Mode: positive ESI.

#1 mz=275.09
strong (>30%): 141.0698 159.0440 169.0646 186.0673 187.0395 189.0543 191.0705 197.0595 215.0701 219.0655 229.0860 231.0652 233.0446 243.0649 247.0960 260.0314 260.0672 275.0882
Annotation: Low-mass fragments fit 141.0698 C11H9+. Retention 1.2 min.

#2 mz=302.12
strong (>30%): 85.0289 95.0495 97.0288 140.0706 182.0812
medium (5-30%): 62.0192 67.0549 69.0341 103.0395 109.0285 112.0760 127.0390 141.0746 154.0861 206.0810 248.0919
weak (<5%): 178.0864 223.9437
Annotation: Low-mass fragments fit 140.0706 C7H10NO2+, 112.0760 C6H10NO+, 109.0285 C6H5O2+, 103.0395 C4H7O3+, 97.0288 C5H5O2+, 95.0495 C6H7O+, 85.0289 C4H5O2+, 69.0341 C4H5O+, 67.0549 C5H7+. Retention 1.2 min.

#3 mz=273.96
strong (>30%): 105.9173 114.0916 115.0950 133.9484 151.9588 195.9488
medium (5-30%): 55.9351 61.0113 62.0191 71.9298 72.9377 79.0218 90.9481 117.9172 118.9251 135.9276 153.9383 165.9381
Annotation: Reads as inorganic or metal-containing ion. (p = 0.80). Retention 1.2 min.

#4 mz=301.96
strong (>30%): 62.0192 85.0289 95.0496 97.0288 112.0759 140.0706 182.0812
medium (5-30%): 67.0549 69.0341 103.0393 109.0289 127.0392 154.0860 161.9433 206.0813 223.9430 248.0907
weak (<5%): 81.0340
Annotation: Reads as inorganic or metal-containing ion. This scan alone may not settle the call. (p = 0.78). Retention 1.2 min.

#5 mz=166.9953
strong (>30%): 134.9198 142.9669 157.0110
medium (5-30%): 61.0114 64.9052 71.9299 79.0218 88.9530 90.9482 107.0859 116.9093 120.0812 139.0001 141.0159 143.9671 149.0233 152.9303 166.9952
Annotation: Unassigned. Retention 1.2 min.

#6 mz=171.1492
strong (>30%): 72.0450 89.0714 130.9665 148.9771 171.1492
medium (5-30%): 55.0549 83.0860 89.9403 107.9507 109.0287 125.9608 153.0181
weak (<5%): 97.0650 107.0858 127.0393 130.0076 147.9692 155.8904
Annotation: Low-mass fragments fit 89.0714 C3H9N2O+, 83.0860 C6H11+, 72.0450 C3H6NO+, 55.0549 C4H7+. Retention 1.2 min.

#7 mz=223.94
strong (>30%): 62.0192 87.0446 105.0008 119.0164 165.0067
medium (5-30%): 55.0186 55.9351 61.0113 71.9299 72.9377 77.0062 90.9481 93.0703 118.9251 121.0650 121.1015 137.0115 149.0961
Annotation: Reads as inorganic or metal-containing ion. This scan alone may not settle the call. (p = 0.78). Retention 1.3 min.

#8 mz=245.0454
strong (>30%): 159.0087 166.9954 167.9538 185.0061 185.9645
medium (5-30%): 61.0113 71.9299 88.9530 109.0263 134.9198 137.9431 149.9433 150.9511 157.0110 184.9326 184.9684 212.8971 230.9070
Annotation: Reads as inorganic or metal-containing ion. (p = 0.80). Retention 1.3 min.

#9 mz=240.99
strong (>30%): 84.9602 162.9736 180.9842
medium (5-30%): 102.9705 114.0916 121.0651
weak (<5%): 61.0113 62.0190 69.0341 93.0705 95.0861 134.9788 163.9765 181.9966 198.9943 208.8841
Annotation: Reads as inorganic or metal-containing ion. (p = 0.80). Retention 1.3 min.

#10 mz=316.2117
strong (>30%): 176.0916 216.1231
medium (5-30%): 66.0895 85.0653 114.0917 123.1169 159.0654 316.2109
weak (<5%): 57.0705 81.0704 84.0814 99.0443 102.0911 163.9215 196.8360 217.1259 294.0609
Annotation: Low-mass fragments fit 123.1169 C9H15+, 114.0917 C6H12NO+, 85.0653 C5H9O+. Retention 1.3 min.

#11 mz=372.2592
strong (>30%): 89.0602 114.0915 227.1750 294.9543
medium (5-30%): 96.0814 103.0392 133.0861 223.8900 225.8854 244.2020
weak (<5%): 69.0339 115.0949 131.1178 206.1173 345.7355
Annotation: Low-mass fragments fit 114.0915 C6H12NO+, 103.0392 C4H7O3+, 96.0814 C6H10N+, 89.0602 C4H9O2+. Retention 1.3 min.

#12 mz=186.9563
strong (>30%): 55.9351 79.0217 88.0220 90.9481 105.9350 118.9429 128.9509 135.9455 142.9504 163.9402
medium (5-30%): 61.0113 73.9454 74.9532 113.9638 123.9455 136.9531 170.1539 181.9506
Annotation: Reads as inorganic or metal-containing ion. (p = 0.80). Retention 1.3 min.

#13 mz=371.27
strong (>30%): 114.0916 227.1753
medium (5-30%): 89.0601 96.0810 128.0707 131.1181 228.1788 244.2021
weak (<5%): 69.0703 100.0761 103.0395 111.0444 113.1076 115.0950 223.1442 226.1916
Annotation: Low-mass fragments fit 131.1181 C6H15N2O+, 128.0707 C6H10NO2+, 114.0916 C6H12NO+, 96.0810 C6H10N+, 89.0601 C4H9O2+. Retention 1.3 min.

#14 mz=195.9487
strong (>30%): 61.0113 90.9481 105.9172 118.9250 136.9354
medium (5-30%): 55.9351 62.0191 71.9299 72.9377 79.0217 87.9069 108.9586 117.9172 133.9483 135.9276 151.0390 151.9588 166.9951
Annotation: Reads as inorganic or metal-containing ion. (p = 0.80). Retention 1.3 min.

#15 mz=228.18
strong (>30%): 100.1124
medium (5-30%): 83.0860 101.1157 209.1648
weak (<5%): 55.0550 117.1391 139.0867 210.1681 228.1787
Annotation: Low-mass fragments fit 100.1124 C6H14N+, 83.0860 C6H11+. Retention 1.3 min.

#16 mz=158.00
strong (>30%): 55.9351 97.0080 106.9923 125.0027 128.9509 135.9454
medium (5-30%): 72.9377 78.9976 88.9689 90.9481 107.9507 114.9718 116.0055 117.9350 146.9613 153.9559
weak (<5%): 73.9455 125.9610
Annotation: Reads as inorganic or metal-containing ion. (p = 0.80). Retention 1.3 min.

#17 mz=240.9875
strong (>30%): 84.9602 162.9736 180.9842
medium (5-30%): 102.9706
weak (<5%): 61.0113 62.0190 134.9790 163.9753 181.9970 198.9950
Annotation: Reads as inorganic or metal-containing ion. (p = 0.80). Retention 1.4 min.

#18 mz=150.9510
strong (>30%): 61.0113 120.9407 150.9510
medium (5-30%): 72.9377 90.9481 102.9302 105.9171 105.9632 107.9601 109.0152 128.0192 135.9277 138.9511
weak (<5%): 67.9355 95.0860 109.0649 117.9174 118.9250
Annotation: Reads as inorganic or metal-containing ion. This scan alone may not settle the call. (p = 0.78). Retention 1.4 min.

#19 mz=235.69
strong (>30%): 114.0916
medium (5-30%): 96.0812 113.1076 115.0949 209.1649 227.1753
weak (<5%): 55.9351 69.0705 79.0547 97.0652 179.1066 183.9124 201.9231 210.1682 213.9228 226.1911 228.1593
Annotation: Unassigned. Retention 1.4 min.

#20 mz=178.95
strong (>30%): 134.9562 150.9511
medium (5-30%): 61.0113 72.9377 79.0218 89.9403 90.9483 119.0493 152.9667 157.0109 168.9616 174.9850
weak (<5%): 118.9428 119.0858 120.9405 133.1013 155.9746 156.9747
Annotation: Reads as inorganic or metal-containing ion. (p = 0.80). Retention 1.4 min.

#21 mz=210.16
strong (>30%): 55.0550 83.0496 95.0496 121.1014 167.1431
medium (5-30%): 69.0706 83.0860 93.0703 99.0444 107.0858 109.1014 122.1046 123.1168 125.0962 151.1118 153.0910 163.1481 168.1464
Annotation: Low-mass fragments fit 163.1481 C12H19+, 151.1118 C10H15O+, 125.0962 C8H13O+, 123.1168 C9H15+, 109.1014 C8H13+, 107.0858 C8H11+, 95.0496 C6H7O+, 93.0703 C7H9+, 83.0860 C6H11+, 83.0496 C5H7O+, 69.0706 C5H9+, 55.0550 C4H7+. Retention 1.4 min.

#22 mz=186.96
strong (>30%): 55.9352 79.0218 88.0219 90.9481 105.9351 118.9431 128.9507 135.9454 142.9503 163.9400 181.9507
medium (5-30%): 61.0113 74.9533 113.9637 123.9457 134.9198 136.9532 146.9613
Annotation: Reads as inorganic or metal-containing ion. (p = 0.80). Retention 1.5 min.

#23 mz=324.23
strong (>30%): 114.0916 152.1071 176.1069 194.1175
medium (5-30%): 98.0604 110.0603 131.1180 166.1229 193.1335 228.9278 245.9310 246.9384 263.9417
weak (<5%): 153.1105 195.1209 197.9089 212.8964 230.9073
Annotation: Low-mass fragments fit 166.1229 C10H16NO+, 152.1071 C9H14NO+, 131.1180 C6H15N2O+, 114.0916 C6H12NO+, 110.0603 C6H8NO+, 98.0604 C5H8NO+. Retention 1.5 min.

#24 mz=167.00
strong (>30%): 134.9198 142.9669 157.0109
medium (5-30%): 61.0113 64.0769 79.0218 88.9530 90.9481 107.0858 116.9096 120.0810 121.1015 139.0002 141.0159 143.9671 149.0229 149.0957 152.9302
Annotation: No confident match or formula. Retention 1.5 min.

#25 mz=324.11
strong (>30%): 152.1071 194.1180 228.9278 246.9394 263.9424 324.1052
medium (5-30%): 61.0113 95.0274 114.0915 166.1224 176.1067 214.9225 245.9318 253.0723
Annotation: Low-mass fragments fit 152.1071 C9H14NO+, 114.0915 C6H12NO+. Retention 1.5 min.

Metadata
Species: Euphorbiaceae
Acquired on: Q-Exactive Plus
Preparation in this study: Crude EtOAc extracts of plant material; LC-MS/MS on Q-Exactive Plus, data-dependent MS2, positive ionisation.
Method: Q-Exactive Plus, ddMS2, positive mode
Material: plant crude extract
Extract: ethyl acetate
Setting: New Caledonia
Dataset: New Caledonian Euphorbiaceae part2
